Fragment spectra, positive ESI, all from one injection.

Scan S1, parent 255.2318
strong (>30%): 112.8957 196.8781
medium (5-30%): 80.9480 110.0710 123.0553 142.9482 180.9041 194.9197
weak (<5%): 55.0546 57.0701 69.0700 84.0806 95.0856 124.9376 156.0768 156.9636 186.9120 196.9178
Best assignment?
Composition C16H31O2+; not identified further. A better scan would help confirm this. Much of the strong signal is not assigned to this ion. RT = 0.2 min

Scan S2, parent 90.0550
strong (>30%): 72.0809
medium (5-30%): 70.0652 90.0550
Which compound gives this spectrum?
Composition C3H8NO2+; not identified further. Much of the strong signal is not assigned to this ion. RT = 0.3 min

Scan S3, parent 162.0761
strong (>30%): 60.0810 [C3H10N+] 84.0444 [C4H6NO+ (loss of C2H6O3)] 85.0284 [C4H5O2+ (loss of C2H7NO2)] 102.0914 103.0390 [C4H7O3+ (loss of C2H5NO)] 116.0706 [C5H10NO2+ (loss of CH2O2)]
medium (5-30%): 56.0498 [C3H6N+] 57.0338 [C3H5O+] 130.0499 [C5H8NO3+ (loss of CH4O)] 134.0358 145.0495 [C6H9O4+ (loss of NH3)] 162.0766 [C6H12NO4+ (precursor)]
weak (<5%): 58.0653 102.0551 134.0599
What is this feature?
[M+H]+ of C6H11NO4; best candidate, uncertain: Glutamic acid gamma methyl ester, COC(=O)CCC(N)C(=O)O. Likely class: Carboxylic acids and derivatives. Estimated probability 0.68. RT = 0.4 min.
Chance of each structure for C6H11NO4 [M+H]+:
Glutamic acid gamma methyl ester, COC(=O)CCC(N)C(=O)O: 68%
methyl glutamate, COC(=O)C(N)CCC(=O)O: 3%
something else: 29%

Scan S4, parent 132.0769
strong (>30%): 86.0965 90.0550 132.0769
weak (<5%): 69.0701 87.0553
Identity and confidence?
Composition C4H10N3O2+; not identified further. RT = 0.4 min

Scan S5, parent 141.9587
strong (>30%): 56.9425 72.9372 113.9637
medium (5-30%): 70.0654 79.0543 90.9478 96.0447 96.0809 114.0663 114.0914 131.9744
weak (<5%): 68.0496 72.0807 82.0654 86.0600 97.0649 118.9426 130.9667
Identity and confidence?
Likely inorganic or metal-containing ion. Estimated probability 0.80. RT = 0.5 min

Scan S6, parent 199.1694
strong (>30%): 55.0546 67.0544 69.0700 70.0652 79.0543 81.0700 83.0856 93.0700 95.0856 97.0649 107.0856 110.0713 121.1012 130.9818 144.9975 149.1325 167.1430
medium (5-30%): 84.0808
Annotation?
Mass differences fit CH4O to 167.1430. Small ions: 167.1430 C11H19O+, 97.0649 C6H9O+, 95.0856 C7H11+, 83.0856 C6H11+, 81.0700 C6H9+, 69.0700 C5H9+, 67.0544 C5H7+, 55.0546 C4H7+. RT = 0.5 min

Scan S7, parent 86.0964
strong (>30%): 69.0700 [C5H9+ (loss of NH3)] 86.0965 [C5H12N+ (precursor)]
medium (5-30%): 53.0026 57.0576 58.0654 [C3H8N+ (loss of C2H4)] 69.0336
weak (<5%): 56.0497 [C3H6N+ (loss of C2H6)] 58.0679 67.0543 68.0497 71.0235
Identity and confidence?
Ion C5H12N+, likely [M+H]+ of C5H11N; structure open. Estimated probability 0.80. RT = 0.5 min.
Chance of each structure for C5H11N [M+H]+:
pentan-2-imine, CCCC(C)=N: 11%
Piperidine, C1CCNCC1: 10%
something else: 79%

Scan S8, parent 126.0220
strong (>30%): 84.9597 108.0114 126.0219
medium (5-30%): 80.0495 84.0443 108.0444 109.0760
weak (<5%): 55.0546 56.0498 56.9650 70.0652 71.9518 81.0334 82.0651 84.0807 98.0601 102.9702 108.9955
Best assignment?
Best structure, with high confidence: Taurine, NCCS(=O)(=O)O (C2H7NO3S, [M+H]+). RT = 0.5 min

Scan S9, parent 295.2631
strong (>30%): 55.0546 [C4H7+] 57.0702 [C4H9+] 67.0544 [C5H7+] 69.0700 [C5H9+] 81.0699 [C6H9+] 83.0855 [C6H11+] 93.0699 [C7H9+] 95.0855 [C7H11+] 97.1012 [C7H13+] 107.0856 [C8H11+] 109.1012 [C8H13+] 119.0856 [C9H11+] 121.1011 [C9H13+] 133.1012 [C10H13+] 245.2264 [C18H29+ (loss of CH6O2)] 263.2371 [C18H31O+ (loss of CH4O)]
medium (5-30%): 91.0542 [C7H7+] 105.0700 [C8H9+]
Identity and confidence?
A weak lead: FA 18:1;O methyl ester, C19H36O3, [M+H-H2O]+. Estimated probability 0.66. RT = 0.5 min

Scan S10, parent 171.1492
strong (>30%): 55.0546 [C4H7+] 69.0700 [C5H9+] 72.0445 [C3H6NO+ (loss of C6H13N)] 83.0856 [C6H11+ (loss of C3H8N2O)] 89.0709 [C3H9N2O+ (loss of C6H10)] 97.0649 [C6H9O+ (loss of C3H10N2)] 171.1493 [C9H19N2O+ (precursor)]
medium (5-30%): 67.0544 [C5H7+] 72.0809 [C4H10N+ (loss of C5H9NO)] 79.0543 [C6H7+ (loss of C3H12N2O)] 81.0700 [C6H9+ (loss of C3H10N2O)] 86.0965 [C5H12N+ (loss of C4H7NO)] 93.0700 [C7H9+ (loss of C2H10N2O)] 95.0856 [C7H11+ (loss of C2H8N2O)] 97.1013 [C7H13+ (loss of C2H6N2O)] 107.0856 [C8H11+ (loss of CH8N2O)] 125.0962 [C8H13O+ (loss of CH6N2)] 139.1117
What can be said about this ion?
Ion C9H19N2O+, likely [M+H]+ of C9H18N2O; structure open. Estimated probability 0.79. RT = 0.5 min.
Chance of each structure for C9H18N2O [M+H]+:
3-Cyclohexyl-1,1-dimethylurea, CN(C)C(=O)NC1CCCCC1: 25%
something else: 75%

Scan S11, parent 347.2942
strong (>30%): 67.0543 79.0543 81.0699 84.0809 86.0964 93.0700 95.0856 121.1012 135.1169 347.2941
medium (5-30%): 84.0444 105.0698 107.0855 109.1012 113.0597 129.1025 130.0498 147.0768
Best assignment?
Small ions: 147.0768 C5H11N2O3+, 135.1169 C10H15+, 130.0498 C5H8NO3+, 129.1025 C6H13N2O+, 121.1012 C9H13+, 113.0597 C6H9O2+, 109.1012 C8H13+, 107.0855 C8H11+, 105.0698 C8H9+, 95.0856 C7H11+, 93.0700 C7H9+, 86.0964 C5H12N+, 84.0809 C5H10N+, 84.0444 C4H6NO+, 81.0699 C6H9+, 79.0543 C6H7+, 67.0543 C5H7+. Often a marker: 86.0964 (leucine or isoleucine immonium), 84.0809 (lysine or pipecolate immonium), 84.0444 (glutamate or glutamine fragment); isomers are possible. RT = 0.6 min

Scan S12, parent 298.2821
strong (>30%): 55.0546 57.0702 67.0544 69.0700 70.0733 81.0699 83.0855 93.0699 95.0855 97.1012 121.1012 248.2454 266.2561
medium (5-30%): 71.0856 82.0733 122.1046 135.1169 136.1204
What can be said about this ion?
Best ion formula, uncertain: C19H37O2+. The selected precursor is its M+1 isotope peak. Estimated probability 0.87. RT = 0.6 min

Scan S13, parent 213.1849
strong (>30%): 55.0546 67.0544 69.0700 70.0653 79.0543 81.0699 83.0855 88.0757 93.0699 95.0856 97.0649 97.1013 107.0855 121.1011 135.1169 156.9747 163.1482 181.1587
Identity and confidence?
Mass differences fit CH4O to 181.1587. Small ions: 97.1013 C7H13+, 97.0649 C6H9O+, 95.0856 C7H11+, 83.0855 C6H11+, 81.0699 C6H9+, 69.0700 C5H9+, 67.0544 C5H7+, 55.0546 C4H7+. RT = 0.6 min

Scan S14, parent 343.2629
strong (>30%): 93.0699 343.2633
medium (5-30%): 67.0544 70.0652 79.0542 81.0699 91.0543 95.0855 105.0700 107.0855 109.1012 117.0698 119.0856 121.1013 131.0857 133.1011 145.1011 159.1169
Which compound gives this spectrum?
Small ions: 159.1169 C12H15+, 145.1011 C11H13+, 133.1011 C10H13+, 131.0857 C10H11+, 121.1013 C9H13+, 119.0856 C9H11+, 117.0698 C9H9+, 109.1012 C8H13+, 107.0855 C8H11+, 105.0700 C8H9+, 95.0855 C7H11+, 93.0699 C7H9+, 91.0543 C7H7+, 81.0699 C6H9+, 79.0542 C6H7+, 70.0652 C4H8N+, 67.0544 C5H7+. Often a marker: 91.0543 (benzyl or tropylium), 70.0652 (proline immonium); isomers are possible. RT = 0.6 min

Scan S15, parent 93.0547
strong (>30%): 57.0338 [C3H5O+ (loss of 2 H2O)]
medium (5-30%): 53.0390 75.0441 [C3H7O2+ (loss of H2O)] 91.0543
weak (<5%): 60.9580 77.0387
Identity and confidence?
[M+H]+ of C3H8O3; best candidate, uncertain: Glycerol, OCC(O)CO. Likely class: Organooxygen compounds. Estimated probability 0.57. RT = 0.6 min.
Chance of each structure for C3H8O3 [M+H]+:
Glycerol, OCC(O)CO: 57%
something else: 43%

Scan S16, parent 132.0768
strong (>30%): 86.0964 90.0550 [C3H8NO2+ (loss of CH2N2)] 132.0768 [C4H10N3O2+ (precursor)]
medium (5-30%): 72.0808
weak (<5%): 58.0654 69.0700 87.0553 114.0661
Annotation?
Likely Creatine, CN(CC(=O)O)C(=N)N (C4H9N3O2, [M+H]+). Likely class: Carboxylic acids and derivatives. Estimated probability 0.87. RT = 0.6 min.
Chance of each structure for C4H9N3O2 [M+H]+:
Creatine, CN(CC(=O)O)C(=N)N: 87%
something else: 13%

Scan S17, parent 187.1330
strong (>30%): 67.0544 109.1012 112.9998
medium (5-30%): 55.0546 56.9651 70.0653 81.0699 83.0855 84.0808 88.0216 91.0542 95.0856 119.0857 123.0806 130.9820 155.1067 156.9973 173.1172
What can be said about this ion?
Mass differences fit CH4O to 155.1067. Small ions: 173.1172 C9H17O3+, 155.1067 C9H15O2+, 109.1012 C8H13+, 95.0856 C7H11+, 83.0855 C6H11+, 81.0699 C6H9+, 67.0544 C5H7+, 55.0546 C4H7+. RT = 0.6 min

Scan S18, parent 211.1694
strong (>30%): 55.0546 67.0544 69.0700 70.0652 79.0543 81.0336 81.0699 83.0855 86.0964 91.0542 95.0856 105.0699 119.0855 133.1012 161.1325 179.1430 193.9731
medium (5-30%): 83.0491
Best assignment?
Mass differences fit CH4O to 179.1430. Small ions: 95.0856 C7H11+, 83.0855 C6H11+, 83.0491 C5H7O+, 81.0699 C6H9+, 81.0336 C5H5O+, 79.0543 C6H7+, 69.0700 C5H9+, 67.0544 C5H7+, 55.0546 C4H7+. RT = 0.7 min

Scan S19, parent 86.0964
strong (>30%): 86.0964 [C5H12N+ (precursor)]
medium (5-30%): 57.0577 58.0655 [C3H8N+ (loss of C2H4)] 69.0336 69.0700 [C5H9+ (loss of NH3)]
weak (<5%): 53.0026 56.0498 [C3H6N+ (loss of C2H6)] 56.9651 68.0497
Best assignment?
Ion C5H12N+, likely [M+H]+ of C5H11N; structure open. Estimated probability 0.80. RT = 0.7 min.
Chance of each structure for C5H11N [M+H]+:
pentan-2-imine, CCCC(C)=N: 11%
Piperidine, C1CCNCC1: 10%
something else: 79%

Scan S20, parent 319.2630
strong (>30%): 67.0544 [C5H7+] 81.0699 [C6H9+] 93.0699 [C7H9+] 121.1012 [C9H13+] 319.2629 [C21H35O2+ (precursor)]
medium (5-30%): 69.0700 [C5H9+] 79.0543 [C6H7+] 91.0542 [C7H7+] 95.0855 [C7H11+] 105.0699 [C8H9+] 107.0855 [C8H11+] 119.0855 [C9H11+] 131.0856 [C10H11+] 133.1012 [C10H13+] 135.1168 [C10H15+] 147.1168 [C11H15+] 269.2264 [C20H29+ (loss of CH6O2)] 287.2368 [C20H31O+ (loss of CH4O)]
Which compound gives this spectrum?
A weak lead: FA 20:3;O methyl ester, C21H36O3, [M+H-H2O]+. Estimated probability 0.74. RT = 0.7 min

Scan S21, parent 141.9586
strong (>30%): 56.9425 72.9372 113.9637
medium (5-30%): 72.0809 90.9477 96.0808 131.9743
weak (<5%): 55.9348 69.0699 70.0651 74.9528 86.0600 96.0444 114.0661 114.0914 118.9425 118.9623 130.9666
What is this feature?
Likely inorganic or metal-containing ion. Estimated probability 0.80. RT = 0.7 min

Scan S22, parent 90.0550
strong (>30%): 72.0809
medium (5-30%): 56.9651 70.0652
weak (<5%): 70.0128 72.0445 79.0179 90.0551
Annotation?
Composition C3H8NO2+; not identified further. Much of the strong signal is not assigned to this ion. RT = 0.7 min

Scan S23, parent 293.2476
strong (>30%): 67.0544 [C5H7+] 81.0699 [C6H9+] 95.0855 [C7H11+] 109.1012 [C8H13+] 293.2475 [C19H33O2+ (precursor)]
medium (5-30%): 55.0546 [C4H7+] 69.0700 [C5H9+] 79.0543 [C6H7+] 83.0855 [C6H11+] 93.0699 [C7H9+] 107.0855 [C8H11+] 121.1011 [C9H13+] 123.1168 [C9H15+] 131.0857 [C10H11+] 135.1168 [C10H15+] 137.1325 [C10H17+] 243.2109 [C18H27+ (loss of CH6O2)] 261.2213 [C18H29O+ (loss of CH4O)]
Annotation?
A weak lead: FA 18:3 methyl ester, C19H32O2, [M+H]+. Estimated probability 0.59. RT = 0.7 min

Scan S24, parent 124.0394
strong (>30%): 124.0394 [C6H6NO2+ (precursor)]
medium (5-30%): 80.0495 [C5H6N+ (loss of CO2)] 96.0444 [C5H6NO+ (loss of CO)]
weak (<5%): 68.0497 [C4H6N+ (loss of C2O2)] 78.0338 [C5H4N+ (loss of CH2O2)] 81.0529 97.0476 112.0393
Identity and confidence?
[M+H]+ of C6H5NO2; probably nicotinic acid, O=C(O)c1cccnc1 or a near isomer. Estimated probability 0.74. RT = 0.7 min.
Chance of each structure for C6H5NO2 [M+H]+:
nicotinic acid, O=C(O)c1cccnc1: 37%
Isonicotinic acid, O=C(O)c1ccncc1: 7%
1,4-dihydrofuro[3,4-b]pyrrol-6-one, O=C1OCc2cc[nH]c21: 3%
something else: 53%

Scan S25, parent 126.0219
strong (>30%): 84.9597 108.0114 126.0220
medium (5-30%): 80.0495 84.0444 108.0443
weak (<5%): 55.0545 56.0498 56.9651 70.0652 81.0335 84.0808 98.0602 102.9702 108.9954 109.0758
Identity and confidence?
Best structure, with high confidence: Taurine, NCCS(=O)(=O)O (C2H7NO3S, [M+H]+). RT = 0.7 min

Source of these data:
Organism or sample type: Mus musculus
MS platform: Q Exactive
Treatment: uninfected control
Health: healthy
Method: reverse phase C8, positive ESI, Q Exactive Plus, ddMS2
Material: large intestine tissue
Time: 89 days post infection
Setting: 2.5 cm from anus
Title: Mice GIMap Large-Intestine Positive
